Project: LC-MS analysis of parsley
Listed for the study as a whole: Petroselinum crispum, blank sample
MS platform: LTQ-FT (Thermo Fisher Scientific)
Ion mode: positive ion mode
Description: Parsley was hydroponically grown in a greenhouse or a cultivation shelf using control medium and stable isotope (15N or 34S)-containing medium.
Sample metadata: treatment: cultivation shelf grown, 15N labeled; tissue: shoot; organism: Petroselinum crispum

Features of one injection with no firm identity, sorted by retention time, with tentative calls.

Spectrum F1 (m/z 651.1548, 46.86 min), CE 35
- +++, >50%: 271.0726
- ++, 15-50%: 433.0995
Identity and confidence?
Ion formula probably C29H31O17+. This scan alone may not settle the call. Much of the strong signal is not assigned to this ion.

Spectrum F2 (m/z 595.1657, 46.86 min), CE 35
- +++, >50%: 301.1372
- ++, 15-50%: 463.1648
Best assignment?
Composition C27H31O15+; not identified further. This scan alone may not settle the call. Much of the strong signal is not assigned to this ion.

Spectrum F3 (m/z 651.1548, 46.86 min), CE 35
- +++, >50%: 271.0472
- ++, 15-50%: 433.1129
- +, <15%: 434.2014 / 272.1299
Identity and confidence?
Ion formula probably C29H31O17+. This scan alone may not settle the call.

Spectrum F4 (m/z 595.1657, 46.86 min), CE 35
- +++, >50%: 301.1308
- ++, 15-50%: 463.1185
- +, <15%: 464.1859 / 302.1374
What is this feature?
Composition C27H31O15+; not identified further. This scan alone may not settle the call.

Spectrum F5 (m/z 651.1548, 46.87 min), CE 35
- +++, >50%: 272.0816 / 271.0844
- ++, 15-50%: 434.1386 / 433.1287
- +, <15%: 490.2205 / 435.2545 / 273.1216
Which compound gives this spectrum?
Ion formula probably C29H31O17+. This scan alone may not settle the call.

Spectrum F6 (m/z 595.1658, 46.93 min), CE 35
- +++, >50%: 301.1293 [C14H21O7+]
- ++, 15-50%: 463.0967
Which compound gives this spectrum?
Composition C27H31O15+; not identified further. This scan alone may not settle the call.
Possible structures for C27H31O15 [M]+ (probability): Cyanidin-3-O-rutinoside, CC1OC(OCC2OC(Oc3cc4c(O)cc(O)cc4[o+]c3-c3ccc(O)c(O)c3)C(O)C(O)C2O)C(O)C(O)C1O: 0.11; other: 0.89

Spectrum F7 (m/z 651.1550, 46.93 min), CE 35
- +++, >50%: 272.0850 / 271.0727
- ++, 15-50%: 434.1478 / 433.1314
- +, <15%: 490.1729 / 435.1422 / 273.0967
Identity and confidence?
Ion formula probably C29H31O17+. This scan alone may not settle the call.

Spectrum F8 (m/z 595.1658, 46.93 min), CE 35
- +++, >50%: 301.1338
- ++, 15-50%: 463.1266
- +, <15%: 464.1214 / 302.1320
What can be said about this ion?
Composition C27H31O15+; not identified further. This scan alone may not settle the call. Much of the strong signal is not assigned to this ion.

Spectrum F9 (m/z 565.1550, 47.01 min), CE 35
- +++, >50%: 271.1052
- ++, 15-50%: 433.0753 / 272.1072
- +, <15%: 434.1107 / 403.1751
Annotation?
Ion formula probably C26H29O14+. This scan alone may not settle the call. Much of the strong signal is not assigned to this ion.

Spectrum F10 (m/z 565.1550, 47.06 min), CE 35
- +++, >50%: 271.1129 [C20H15O+]
- ++, 15-50%: 433.1094 / 272.1013
- +, <15%: 434.2126 / 403.1318
Identity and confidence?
Ion formula probably C26H29O14+. This scan alone may not settle the call.

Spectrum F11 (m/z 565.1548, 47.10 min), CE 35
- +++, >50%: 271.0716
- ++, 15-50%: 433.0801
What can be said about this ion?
Ion formula probably C26H29O14+. This scan alone may not settle the call. Much of the strong signal is not assigned to this ion.

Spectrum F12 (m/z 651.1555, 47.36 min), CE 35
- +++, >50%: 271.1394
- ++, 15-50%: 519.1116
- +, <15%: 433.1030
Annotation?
Precursor loses C5H8O4 to 519.1116. Ranked ion formulas (unconfirmed): C21H37N2O17P2+, score 0.36.

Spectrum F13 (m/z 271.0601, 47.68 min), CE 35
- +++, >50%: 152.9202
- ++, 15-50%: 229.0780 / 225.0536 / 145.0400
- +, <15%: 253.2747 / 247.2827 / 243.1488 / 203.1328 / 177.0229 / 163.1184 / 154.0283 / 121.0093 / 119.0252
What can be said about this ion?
Ion formula probably C15H11O5+. This scan alone may not settle the call. Much of the strong signal is not assigned to this ion.

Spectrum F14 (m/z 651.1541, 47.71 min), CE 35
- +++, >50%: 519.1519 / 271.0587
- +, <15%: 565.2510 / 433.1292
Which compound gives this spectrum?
Ranked ion formulas (unconfirmed): C27H32NaO17+, score 0.48.

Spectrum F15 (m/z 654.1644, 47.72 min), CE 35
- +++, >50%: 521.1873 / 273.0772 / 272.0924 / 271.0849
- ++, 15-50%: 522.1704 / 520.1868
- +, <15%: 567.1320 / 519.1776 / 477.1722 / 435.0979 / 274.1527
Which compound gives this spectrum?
Ranked ion formulas (unconfirmed): C20H36N3O19S+, score 0.19.

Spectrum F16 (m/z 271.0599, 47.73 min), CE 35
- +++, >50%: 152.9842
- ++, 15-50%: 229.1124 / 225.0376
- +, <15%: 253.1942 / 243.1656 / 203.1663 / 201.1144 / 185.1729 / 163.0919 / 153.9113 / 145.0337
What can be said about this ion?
Ion formula probably C15H11O5+. This scan alone may not settle the call. Much of the strong signal is not assigned to this ion.

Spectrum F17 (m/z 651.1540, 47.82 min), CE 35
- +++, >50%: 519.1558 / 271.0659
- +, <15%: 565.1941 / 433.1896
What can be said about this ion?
Ranked ion formulas (unconfirmed): C37H26F3N2O4S+, score 0.23.

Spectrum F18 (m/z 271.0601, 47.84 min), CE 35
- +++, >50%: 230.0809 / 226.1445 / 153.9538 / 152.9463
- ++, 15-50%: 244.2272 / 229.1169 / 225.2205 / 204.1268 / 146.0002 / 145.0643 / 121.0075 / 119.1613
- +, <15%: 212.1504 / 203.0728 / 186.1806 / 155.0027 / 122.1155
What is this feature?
Ion formula probably C15H11O5+. This scan alone may not settle the call.

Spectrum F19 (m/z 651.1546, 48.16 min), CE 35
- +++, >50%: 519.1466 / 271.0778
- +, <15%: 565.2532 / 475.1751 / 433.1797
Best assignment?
Ranked ion formulas (unconfirmed): C23H32N4O16P+, score 0.13.

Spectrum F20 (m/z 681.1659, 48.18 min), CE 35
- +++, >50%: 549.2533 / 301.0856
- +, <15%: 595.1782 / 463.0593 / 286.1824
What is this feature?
Ranked ion formulas (unconfirmed): C36H35FKN2O4S2+, score 0.12.

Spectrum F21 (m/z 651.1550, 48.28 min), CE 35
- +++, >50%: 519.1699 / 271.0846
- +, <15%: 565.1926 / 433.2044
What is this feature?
Composition C29H31O17+; not identified further. This scan alone may not settle the call. Much of the strong signal is not assigned to this ion.

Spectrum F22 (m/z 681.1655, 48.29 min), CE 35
- +++, >50%: 301.0766 [C9H17O11+]
- ++, 15-50%: 549.1470 [C22H29O16+ (C8H4O2 lost)]
- +, <15%: 595.0851 / 505.1791 / 463.1547 / 286.1482
Identity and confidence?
Ion formula probably C30H33O18+.
Possible structures for C30H32O18 [M+H]+ (probability): Chrysoeriol 7-O-(6''-malonyl-apiosyl-glucoside), COc1cc(-c2cc(=O)c3c(O)cc(OC4OC(COC(=O)CC(=O)O)C(O)C(O)C4OC4OCC(O)(CO)C4O)cc3o2)ccc1O: 0.22; other: 0.78

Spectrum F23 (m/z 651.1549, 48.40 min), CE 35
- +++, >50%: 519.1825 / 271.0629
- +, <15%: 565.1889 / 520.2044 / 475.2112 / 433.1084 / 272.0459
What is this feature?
Composition C29H31O17+; not identified further. This scan alone may not settle the call. Much of the strong signal is not assigned to this ion.

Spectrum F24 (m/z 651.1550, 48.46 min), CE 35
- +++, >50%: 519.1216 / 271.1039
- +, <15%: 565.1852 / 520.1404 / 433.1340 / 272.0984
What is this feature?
Composition C29H31O17+; not identified further. This scan alone may not settle the call.

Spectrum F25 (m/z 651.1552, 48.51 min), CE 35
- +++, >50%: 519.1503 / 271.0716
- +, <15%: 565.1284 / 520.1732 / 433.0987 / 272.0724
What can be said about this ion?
Composition C29H31O17+; not identified further. This scan alone may not settle the call. Much of the strong signal is not assigned to this ion.
